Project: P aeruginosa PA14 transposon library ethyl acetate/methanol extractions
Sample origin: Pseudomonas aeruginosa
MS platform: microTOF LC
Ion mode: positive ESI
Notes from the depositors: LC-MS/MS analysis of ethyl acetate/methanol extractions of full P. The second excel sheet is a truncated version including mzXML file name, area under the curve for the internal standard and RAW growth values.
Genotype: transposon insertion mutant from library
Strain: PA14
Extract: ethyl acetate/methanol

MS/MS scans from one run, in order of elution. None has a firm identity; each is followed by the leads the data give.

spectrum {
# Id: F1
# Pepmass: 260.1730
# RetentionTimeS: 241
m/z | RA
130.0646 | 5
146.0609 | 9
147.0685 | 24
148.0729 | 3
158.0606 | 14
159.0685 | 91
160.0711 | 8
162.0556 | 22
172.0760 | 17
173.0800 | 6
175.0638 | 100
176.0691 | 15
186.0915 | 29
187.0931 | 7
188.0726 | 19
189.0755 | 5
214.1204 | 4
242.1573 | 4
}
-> Reads as calcium adduct ion (CaC15H26N+). Estimated probability 0.70.

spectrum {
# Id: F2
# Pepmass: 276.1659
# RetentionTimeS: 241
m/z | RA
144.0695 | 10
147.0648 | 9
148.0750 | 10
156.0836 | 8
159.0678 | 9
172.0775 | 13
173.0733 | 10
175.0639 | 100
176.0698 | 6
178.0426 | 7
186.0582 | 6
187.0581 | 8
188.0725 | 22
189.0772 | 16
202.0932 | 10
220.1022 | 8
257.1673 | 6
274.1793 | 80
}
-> Reads as calcium adduct ion (CaC15H26NO+). This scan alone may not settle the call. Estimated probability 0.69.

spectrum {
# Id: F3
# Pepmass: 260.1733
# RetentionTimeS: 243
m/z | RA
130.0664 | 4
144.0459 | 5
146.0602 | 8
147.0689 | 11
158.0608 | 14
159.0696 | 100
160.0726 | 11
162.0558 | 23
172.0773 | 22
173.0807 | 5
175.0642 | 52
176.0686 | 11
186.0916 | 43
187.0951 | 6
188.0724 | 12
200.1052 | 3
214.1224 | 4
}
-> Reads as calcium adduct ion (CaC15H26N+). Estimated probability 0.70.

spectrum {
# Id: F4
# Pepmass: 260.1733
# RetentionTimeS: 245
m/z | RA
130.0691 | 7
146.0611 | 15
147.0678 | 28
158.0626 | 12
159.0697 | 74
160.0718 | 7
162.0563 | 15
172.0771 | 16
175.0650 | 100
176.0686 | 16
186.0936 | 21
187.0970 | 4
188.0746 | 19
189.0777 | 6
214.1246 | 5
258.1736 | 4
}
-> Reads as calcium adduct ion (CaC15H26N+). Estimated probability 0.70.

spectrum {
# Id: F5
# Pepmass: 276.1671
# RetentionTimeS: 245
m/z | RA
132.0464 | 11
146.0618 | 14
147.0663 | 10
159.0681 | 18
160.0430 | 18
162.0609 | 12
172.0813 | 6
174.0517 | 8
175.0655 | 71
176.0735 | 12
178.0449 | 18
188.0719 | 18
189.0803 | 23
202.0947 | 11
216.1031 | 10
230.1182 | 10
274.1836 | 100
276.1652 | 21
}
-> Reads as calcium adduct ion (CaC15H26NO+). This scan alone may not settle the call. Estimated probability 0.68.

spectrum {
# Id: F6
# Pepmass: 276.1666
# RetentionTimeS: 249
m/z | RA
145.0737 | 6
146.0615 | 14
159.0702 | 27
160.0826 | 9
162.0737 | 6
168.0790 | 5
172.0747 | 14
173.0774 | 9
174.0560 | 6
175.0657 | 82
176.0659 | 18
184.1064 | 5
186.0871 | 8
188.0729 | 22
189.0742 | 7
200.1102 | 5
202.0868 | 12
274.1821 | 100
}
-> Reads as calcium adduct ion (CaC15H26NO+). This scan alone may not settle the call. Estimated probability 0.62.

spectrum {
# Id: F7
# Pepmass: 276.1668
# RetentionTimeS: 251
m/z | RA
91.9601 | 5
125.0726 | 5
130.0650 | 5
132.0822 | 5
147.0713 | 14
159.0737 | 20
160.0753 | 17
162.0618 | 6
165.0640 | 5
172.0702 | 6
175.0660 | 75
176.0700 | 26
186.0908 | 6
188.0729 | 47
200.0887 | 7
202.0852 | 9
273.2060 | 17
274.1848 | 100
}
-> Reads as calcium adduct ion (CaC15H26NO+). This scan alone may not settle the call. Estimated probability 0.68.

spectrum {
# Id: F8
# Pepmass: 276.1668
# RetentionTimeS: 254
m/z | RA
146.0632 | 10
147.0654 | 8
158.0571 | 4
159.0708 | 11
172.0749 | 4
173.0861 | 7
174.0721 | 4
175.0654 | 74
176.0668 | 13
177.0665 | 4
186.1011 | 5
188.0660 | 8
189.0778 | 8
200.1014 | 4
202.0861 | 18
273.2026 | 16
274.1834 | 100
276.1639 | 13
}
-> Reads as calcium adduct ion (CaC15H26NO+). This scan alone may not settle the call. Estimated probability 0.61.

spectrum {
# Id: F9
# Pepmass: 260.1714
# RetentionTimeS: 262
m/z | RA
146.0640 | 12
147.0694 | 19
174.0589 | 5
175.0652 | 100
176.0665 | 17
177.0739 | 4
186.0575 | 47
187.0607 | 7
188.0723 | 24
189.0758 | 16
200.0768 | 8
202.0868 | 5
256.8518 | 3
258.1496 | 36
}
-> Reads as calcium adduct ion (CaC15H26N+). This scan alone may not settle the call. Estimated probability 0.70.

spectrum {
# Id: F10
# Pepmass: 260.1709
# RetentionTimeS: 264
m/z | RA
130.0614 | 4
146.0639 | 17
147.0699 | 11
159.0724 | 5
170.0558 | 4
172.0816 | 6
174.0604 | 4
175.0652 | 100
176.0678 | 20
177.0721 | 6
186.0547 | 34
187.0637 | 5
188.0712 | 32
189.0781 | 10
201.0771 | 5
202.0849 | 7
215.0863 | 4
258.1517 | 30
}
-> Reads as calcium adduct ion (CaC15H26N+). This scan alone may not settle the call. Estimated probability 0.67.

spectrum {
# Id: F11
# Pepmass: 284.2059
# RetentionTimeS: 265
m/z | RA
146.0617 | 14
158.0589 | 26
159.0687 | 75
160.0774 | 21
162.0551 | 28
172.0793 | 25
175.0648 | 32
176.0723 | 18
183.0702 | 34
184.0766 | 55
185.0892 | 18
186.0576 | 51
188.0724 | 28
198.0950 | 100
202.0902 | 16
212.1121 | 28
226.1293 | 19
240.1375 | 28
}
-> Reads as calcium adduct ion (CaC15H32O2+). This scan alone may not settle the call. Estimated probability 0.63.

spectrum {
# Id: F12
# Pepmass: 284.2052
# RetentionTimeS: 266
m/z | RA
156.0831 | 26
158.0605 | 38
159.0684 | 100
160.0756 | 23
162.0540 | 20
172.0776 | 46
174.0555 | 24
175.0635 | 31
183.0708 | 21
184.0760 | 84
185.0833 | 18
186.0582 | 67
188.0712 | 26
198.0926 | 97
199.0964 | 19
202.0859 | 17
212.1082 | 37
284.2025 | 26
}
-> Reads as calcium adduct ion (CaC15H32O2+). This scan alone may not settle the call. Estimated probability 0.72.

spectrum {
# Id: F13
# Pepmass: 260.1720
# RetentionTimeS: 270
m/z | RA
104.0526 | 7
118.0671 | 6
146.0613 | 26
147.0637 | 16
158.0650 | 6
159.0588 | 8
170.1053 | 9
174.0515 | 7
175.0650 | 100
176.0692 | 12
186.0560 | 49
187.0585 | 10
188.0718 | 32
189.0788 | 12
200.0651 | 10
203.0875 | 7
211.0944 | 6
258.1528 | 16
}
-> Reads as calcium adduct ion (CaC15H26N+). This scan alone may not settle the call. Estimated probability 0.66.

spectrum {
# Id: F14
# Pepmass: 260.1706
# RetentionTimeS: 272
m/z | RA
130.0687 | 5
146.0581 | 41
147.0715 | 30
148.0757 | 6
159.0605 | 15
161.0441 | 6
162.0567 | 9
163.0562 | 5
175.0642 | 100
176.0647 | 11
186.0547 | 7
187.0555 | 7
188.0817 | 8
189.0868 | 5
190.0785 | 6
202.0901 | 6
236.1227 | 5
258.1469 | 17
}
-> Reads as calcium adduct ion (CaC15H26N+). This scan alone may not settle the call. Estimated probability 0.70.

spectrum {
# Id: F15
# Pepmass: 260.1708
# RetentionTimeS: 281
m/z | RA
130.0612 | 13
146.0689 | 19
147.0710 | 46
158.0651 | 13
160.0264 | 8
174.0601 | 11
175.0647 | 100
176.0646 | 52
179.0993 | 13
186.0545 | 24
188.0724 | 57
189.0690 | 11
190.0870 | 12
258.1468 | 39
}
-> Reads as calcium adduct ion (CaC15H26N+). This scan alone may not settle the call. Estimated probability 0.70.
